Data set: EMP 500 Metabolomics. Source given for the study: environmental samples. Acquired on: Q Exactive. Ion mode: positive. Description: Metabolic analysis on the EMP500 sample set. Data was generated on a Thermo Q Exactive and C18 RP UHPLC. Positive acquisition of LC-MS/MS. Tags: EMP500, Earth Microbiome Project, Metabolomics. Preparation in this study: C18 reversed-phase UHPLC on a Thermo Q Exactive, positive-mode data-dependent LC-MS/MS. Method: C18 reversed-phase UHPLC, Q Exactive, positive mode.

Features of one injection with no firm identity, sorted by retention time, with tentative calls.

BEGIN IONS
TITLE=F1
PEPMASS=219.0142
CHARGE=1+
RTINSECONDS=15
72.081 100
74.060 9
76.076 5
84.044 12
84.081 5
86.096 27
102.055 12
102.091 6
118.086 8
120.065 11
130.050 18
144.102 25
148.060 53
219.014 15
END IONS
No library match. No formula scored well.

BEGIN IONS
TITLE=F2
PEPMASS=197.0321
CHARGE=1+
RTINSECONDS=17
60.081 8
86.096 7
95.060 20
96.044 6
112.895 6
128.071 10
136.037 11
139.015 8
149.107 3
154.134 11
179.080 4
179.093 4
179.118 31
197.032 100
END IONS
Composition C6H10KN2O3+; not identified further. This ion alone may not settle the call.

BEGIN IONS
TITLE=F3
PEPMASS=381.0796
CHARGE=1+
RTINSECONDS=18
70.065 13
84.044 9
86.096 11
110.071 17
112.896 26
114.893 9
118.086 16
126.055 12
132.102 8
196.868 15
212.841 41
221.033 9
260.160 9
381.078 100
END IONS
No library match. No formula scored well. By mass alone: 118.086 C5H12NO2+, 86.096 C5H12N+, 84.044 C4H6NO+, 70.065 C4H8N+. Commonly read as 86.096 (leucine or isoleucine immonium), 84.044 (glutamate or glutamine fragment), 70.065 (proline immonium), though other structures fit.

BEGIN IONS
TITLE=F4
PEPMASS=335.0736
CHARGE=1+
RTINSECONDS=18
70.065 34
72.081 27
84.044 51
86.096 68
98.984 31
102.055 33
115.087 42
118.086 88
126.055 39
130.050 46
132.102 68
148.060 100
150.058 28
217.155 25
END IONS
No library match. No formula scored well. By mass alone: 130.050 C5H8NO3+, 118.086 C5H12NO2+, 115.087 C5H11N2O+, 102.055 C4H8NO2+, 86.096 C5H12N+, 84.044 C4H6NO+, 72.081 C4H10N+, 70.065 C4H8N+. Commonly read as 86.096 (leucine or isoleucine immonium), 84.044 (glutamate or glutamine fragment), 70.065 (proline immonium), though other structures fit.

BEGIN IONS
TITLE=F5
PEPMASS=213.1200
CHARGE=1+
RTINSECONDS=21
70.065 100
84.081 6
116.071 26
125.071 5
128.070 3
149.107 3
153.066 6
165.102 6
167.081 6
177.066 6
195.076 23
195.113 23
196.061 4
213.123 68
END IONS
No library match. No formula scored well. By mass alone: 116.071 C5H10NO2+, 84.081 C5H10N+, 70.065 C4H8N+. Commonly read as 70.065 (proline immonium), though other structures fit.

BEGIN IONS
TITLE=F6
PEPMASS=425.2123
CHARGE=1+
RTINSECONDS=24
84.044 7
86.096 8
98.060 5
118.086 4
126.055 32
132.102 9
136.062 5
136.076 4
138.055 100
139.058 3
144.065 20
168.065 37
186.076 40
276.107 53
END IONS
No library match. No formula scored well. By mass alone: 144.065 C6H10NO3+, 86.096 C5H12N+, 84.044 C4H6NO+.

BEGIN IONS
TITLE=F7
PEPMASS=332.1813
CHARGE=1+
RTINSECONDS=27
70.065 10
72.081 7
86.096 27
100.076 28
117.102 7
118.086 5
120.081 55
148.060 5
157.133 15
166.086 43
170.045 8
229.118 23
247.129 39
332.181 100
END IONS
Ion formula probably C14H26N3O6+.
Peak formulas, by exact mass: 70.065 = C4H8N+; 72.081 = C4H10N+; 86.096 = C5H12N+; 100.076 = C5H10NO+; 117.102 = C5H13N2O+; 118.086 = C5H12NO2+; 120.081 = C8H10N+; 148.060 = C5H10NO4+; 157.133 = C8H17N2O+; 166.086 = C9H12NO2+; 170.045 = C7H8NO4+; 229.118 = C10H17N2O4+; 247.129 = C10H19N2O5+ loss of C4H7NO; 332.181 = C14H26N3O6+ (precursor)

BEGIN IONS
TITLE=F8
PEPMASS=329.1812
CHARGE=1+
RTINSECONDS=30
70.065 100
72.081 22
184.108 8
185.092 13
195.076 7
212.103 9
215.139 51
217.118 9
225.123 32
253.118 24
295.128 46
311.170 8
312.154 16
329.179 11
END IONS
[M+H]+ of C14H24N4O5; a weak lead is Asn-Pro-Val, CC(C)C(NC(=O)C1CCCN1C(=O)C(N)CC(N)=O)C(=O)O or something close to it.
Chance of each structure for C14H24N4O5 [M+H]+: Asn-Pro-Val, CC(C)C(NC(=O)C1CCCN1C(=O)C(N)CC(N)=O)C(=O)O (69%); other (31%)
Peak formulas, by exact mass: 70.065 = C4H8N+; 72.081 = C4H10N+; 184.108 = C8H14N3O2+; 185.092 = C8H13N2O3+; 195.076 = C9H11N2O3+; 212.103 = C9H14N3O3+; 215.139 = C10H19N2O3+; 217.118 = C9H17N2O4+; 225.123 = C11H17N2O3+; 253.118 = C12H17N2O4+ loss of C2H8N2O; 311.170 = C14H23N4O4+ loss of H2O; 312.154 = C14H22N3O5+ loss of NH3; 329.179 = C14H25N4O5+ (precursor)

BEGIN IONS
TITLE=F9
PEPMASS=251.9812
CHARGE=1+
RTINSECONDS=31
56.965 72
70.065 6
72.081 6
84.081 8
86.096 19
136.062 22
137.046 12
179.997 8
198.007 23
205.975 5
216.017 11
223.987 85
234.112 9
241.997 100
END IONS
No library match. No formula scored well. Losses from the precursor: CO to 223.987.

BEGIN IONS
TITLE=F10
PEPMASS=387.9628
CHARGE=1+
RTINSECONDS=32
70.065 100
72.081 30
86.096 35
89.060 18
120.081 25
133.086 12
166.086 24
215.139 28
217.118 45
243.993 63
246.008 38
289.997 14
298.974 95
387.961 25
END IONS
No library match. No formula scored well. By mass alone: 133.086 C6H13O3+, 120.081 C8H10N+, 89.060 C4H9O2+, 86.096 C5H12N+, 72.081 C4H10N+, 70.065 C4H8N+. Commonly read as 120.081 (phenylalanine immonium), 89.060 (polyethylene glycol unit), 86.096 (leucine or isoleucine immonium), though other structures fit.

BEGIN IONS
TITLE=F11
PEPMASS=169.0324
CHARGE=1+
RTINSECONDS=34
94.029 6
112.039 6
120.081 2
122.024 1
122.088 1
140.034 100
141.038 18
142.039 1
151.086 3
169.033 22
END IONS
[M+H]+ of C7H5NO4; a weak lead is 2,6-Pyridinedicarboxylic acid, O=C(O)c1cccc(C(=O)O)n1 or something close to it. What was isolated is the M+1 isotope of that ion.

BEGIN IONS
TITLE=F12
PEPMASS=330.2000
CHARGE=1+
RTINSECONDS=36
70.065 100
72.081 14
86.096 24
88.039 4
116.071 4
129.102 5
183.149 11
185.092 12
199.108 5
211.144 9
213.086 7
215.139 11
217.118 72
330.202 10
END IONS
[M+H]+ of C15H27N3O5; a weak lead is Ile-Pro-Thr, CCC(C)C(N)C(=O)N1CCCC1C(=O)NC(C(=O)O)C(C)O or something close to it.
Chance of each structure for C15H27N3O5 [M+H]+: Ile-Pro-Thr, CCC(C)C(N)C(=O)N1CCCC1C(=O)NC(C(=O)O)C(C)O (59%); Leu-Pro-Thr, CC(C)CC(N)C(=O)N1CCCC1C(=O)NC(C(=O)O)C(C)O (12%); other (29%)
Peak formulas, by exact mass: 70.065 = C4H8N+; 72.081 = C4H10N+; 86.096 = C5H12N+; 116.071 = C5H10NO2+; 129.102 = C6H13N2O+; 183.149 = C10H19N2O+; 185.092 = C8H13N2O3+; 199.108 = C9H15N2O3+; 211.144 = C11H19N2O2+; 213.086 = C9H13N2O4+; 215.139 = C10H19N2O3+; 217.118 = C9H17N2O4+; 330.202 = C15H28N3O5+ (precursor)

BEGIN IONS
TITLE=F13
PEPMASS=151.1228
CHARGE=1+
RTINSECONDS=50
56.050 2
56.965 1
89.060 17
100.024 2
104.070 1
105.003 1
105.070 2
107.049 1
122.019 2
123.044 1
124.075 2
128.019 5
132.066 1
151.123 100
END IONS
Ion formula probably C9H15N2+. This spectrum alone may not be enough to confirm it.

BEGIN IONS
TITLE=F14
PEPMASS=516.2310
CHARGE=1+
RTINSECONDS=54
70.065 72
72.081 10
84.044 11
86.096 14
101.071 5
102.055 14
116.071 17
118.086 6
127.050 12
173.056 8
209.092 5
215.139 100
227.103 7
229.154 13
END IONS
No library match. No formula scored well. By mass alone: 127.050 C5H7N2O2+, 118.086 C5H12NO2+, 116.071 C5H10NO2+, 102.055 C4H8NO2+, 101.071 C4H9N2O+, 86.096 C5H12N+, 84.044 C4H6NO+, 72.081 C4H10N+, 70.065 C4H8N+. Commonly read as 70.065 (proline immonium), though other structures fit.

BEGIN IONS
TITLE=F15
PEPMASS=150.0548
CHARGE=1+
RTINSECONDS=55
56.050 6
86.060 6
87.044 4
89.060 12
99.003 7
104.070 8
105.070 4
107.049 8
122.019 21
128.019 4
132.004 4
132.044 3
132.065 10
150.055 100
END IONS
Ion formula probably C8H8NO2+.

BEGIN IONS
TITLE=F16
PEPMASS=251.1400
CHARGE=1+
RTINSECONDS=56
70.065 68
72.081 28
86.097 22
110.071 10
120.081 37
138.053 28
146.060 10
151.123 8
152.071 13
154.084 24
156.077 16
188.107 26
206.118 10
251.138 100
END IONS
Ion C13H19N2O3+, likely [M+H]+ of C13H18N2O3; structure open. A better scan would help confirm this.
Chance of each structure for C13H18N2O3 [M+H]+: 2-amino-5-[(2-phenylacetyl)amino]pentanoic acid, NC(CCCNC(=O)Cc1ccccc1)C(=O)O (in silico) (10%); 2-amino-6-(phenylformamido)hexanoic acid, NC(CCCCNC(=O)c1ccccc1)C(=O)O (9%); other (81%)
Peak formulas, by exact mass: 70.065 = C4H8N+; 72.081 = C4H10N+; 86.097 = C5H12N+; 120.081 = C8H10N+; 146.060 = C9H8NO+; 151.123 = C9H15N2+; 152.071 = C8H10NO2+ loss of C5H9NO; 188.107 = C12H14NO+ loss of CH5NO2; 206.118 = C12H16NO2+ loss of CH3NO; 251.138 = C13H19N2O3+ (precursor)

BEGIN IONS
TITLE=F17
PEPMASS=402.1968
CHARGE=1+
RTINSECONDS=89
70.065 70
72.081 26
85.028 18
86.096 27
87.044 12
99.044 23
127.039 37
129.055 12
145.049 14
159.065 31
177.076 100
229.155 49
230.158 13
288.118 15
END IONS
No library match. No formula scored well. By mass alone: 87.044 C4H7O2+, 86.096 C5H12N+, 85.028 C4H5O2+, 72.081 C4H10N+, 70.065 C4H8N+. Commonly read as 86.096 (leucine or isoleucine immonium), 70.065 (proline immonium), though other structures fit.

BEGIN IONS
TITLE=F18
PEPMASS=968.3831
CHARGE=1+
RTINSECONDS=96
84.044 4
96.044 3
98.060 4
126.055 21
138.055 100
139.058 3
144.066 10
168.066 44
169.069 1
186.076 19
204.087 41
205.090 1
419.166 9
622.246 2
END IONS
Ion formula probably C38H66NO27+.
Peak formulas, by exact mass: 126.055 = C6H8NO2+; 138.055 = C7H8NO2+; 144.066 = C6H10NO3+; 168.066 = C8H10NO3+; 186.076 = C8H12NO4+; 204.087 = C8H14NO5+

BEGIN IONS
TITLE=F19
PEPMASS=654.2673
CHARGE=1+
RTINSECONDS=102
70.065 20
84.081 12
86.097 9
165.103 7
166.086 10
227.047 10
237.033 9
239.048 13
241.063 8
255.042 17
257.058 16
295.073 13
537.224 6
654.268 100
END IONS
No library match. No formula scored well. By mass alone: 86.097 C5H12N+, 84.081 C5H10N+, 70.065 C4H8N+. Commonly read as 86.097 (leucine or isoleucine immonium), 84.081 (lysine or pipecolate immonium), 70.065 (proline immonium), though other structures fit.

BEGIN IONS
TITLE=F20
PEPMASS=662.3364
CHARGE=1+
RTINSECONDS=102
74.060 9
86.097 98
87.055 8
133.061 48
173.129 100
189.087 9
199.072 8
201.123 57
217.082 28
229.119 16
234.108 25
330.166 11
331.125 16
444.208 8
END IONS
Ion C27H48N7O12+, likely [M+H]+ of C27H47N7O12; structure open.
Peak formulas, by exact mass: 74.060 = C3H8NO+; 86.097 = C5H12N+; 87.055 = C3H7N2O+; 133.061 = C4H9N2O3+; 173.129 = C8H17N2O2+; 201.123 = C9H17N2O3+

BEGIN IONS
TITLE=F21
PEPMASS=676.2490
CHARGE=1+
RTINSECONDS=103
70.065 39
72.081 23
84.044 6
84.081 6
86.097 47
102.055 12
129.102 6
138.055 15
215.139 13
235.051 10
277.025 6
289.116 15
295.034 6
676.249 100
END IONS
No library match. No formula scored well. By mass alone: 102.055 C4H8NO2+, 86.097 C5H12N+, 84.081 C5H10N+, 84.044 C4H6NO+, 72.081 C4H10N+, 70.065 C4H8N+. Commonly read as 86.097 (leucine or isoleucine immonium), 70.065 (proline immonium), though other structures fit.

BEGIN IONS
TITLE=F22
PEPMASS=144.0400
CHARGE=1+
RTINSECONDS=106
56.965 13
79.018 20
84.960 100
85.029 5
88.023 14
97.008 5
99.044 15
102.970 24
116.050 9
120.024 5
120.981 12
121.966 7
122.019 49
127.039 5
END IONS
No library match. No formula scored well. By mass alone: 85.029 C4H5O2+.

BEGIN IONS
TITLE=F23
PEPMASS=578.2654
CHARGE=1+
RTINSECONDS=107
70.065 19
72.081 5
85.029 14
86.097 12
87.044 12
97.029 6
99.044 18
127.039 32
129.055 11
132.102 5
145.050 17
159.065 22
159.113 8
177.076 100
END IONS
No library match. No formula scored well. By mass alone: 132.102 C6H14NO2+, 97.029 C5H5O2+, 87.044 C4H7O2+, 86.097 C5H12N+, 85.029 C4H5O2+, 72.081 C4H10N+, 70.065 C4H8N+. Commonly read as 70.065 (proline immonium), though other structures fit.

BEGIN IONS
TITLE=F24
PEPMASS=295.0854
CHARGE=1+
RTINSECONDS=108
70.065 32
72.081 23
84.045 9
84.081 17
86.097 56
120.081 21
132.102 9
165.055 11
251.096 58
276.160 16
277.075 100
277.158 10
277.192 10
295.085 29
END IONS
Ion formula probably C12H15N4O3S+.
Peak formulas, by exact mass: 70.065 = C4H8N+; 72.081 = C4H10N+; 84.045 = C4H6NO+; 84.081 = C5H10N+; 120.081 = C8H10N+; 165.055 = C9H9O3+; 251.096 = C11H15N4OS+ loss of CO2; 277.075 = C12H13N4O2S+ loss of H2O; 295.085 = C12H15N4O3S+ (precursor)

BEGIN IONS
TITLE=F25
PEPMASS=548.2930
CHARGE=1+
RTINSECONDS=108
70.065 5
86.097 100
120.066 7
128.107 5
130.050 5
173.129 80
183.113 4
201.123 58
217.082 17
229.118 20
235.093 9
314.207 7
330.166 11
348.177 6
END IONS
Ion C23H42N5O10+, likely [M+H]+ of C23H41N5O10; structure open. A better scan would help confirm this.
Peak formulas, by exact mass: 70.065 = C4H8N+; 86.097 = C5H12N+; 120.066 = C4H10NO3+; 128.107 = C7H14NO+; 130.050 = C5H8NO3+; 173.129 = C8H17N2O2+; 183.113 = C9H15N2O2+; 201.123 = C9H17N2O3+; 217.082 = C8H13N2O5+; 229.118 = C10H17N2O4+; 235.093 = C8H15N2O6+; 314.207 = C15H28N3O4+; 330.166 = C14H24N3O6+; 348.177 = C14H26N3O7+

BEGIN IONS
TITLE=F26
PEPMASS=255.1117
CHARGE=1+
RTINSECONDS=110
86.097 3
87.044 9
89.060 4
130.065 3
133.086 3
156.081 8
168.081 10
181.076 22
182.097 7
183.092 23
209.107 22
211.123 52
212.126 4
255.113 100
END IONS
Ion C15H15N2O2+, likely [M+H]+ of C15H14N2O2; structure open.
Peak formulas, by exact mass: 87.044 = C4H7O2+; 130.065 = C9H8N+; 156.081 = C11H10N+ loss of C4H5NO2; 168.081 = C12H10N+ loss of C3H5NO2; 181.076 = C12H9N2+ loss of C3H6O2; 182.097 = C13H12N+ loss of C2H3NO2; 183.092 = C12H11N2+ loss of C3H4O2; 209.107 = C14H13N2+ loss of CH2O2; 211.123 = C14H15N2+ loss of CO2; 255.113 = C15H15N2O2+ (precursor)

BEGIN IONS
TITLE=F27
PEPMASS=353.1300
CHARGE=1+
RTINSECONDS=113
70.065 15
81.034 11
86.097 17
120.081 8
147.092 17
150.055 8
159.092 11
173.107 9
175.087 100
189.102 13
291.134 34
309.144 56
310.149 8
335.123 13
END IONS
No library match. No formula scored well. By mass alone: 173.107 C11H13N2+, 159.092 C10H11N2+, 147.092 C9H11N2+, 120.081 C8H10N+, 86.097 C5H12N+, 81.034 C5H5O+, 70.065 C4H8N+. Commonly read as 86.097 (leucine or isoleucine immonium), though other structures fit.

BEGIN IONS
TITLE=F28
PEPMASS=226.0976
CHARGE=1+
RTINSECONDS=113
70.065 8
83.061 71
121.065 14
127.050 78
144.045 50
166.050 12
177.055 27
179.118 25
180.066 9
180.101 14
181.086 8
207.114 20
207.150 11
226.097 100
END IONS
Ion formula probably C13H12N3O+. This spectrum alone may not be enough to confirm it.

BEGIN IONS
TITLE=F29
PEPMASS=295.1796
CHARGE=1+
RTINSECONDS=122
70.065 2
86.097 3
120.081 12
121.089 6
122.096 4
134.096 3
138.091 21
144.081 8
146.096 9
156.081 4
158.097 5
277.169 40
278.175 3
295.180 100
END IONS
[M+H]+ of C19H22N2O; a weak lead is Koumidine, CC=C1CN2C3CC1C(CO)C2Cc1c3[nH]c2ccccc12 or something close to it.
Chance of each structure for C19H22N2O [M+H]+: Koumidine, CC=C1CN2C3CC1C(CO)C2Cc1c3[nH]c2ccccc12 (21%); CC=C1C[N+]2([O-])C3CC1C(C)C2Cc1c3[nH]c2ccccc12 (in silico) (3%); other (76%)
Peak formulas, by exact mass: 70.065 = C4H8N+; 86.097 = C5H12N+; 120.081 = C8H10N+; 121.089 = C8H11N+•; 122.096 = C8H12N+; 134.096 = C9H12N+; 138.091 = C8H12NO+; 144.081 = C10H10N+; 146.096 = C10H12N+; 156.081 = C11H10N+; 158.097 = C11H12N+; 277.169 = C19H21N2+ loss of H2O; 295.180 = C19H23N2O+ (precursor)
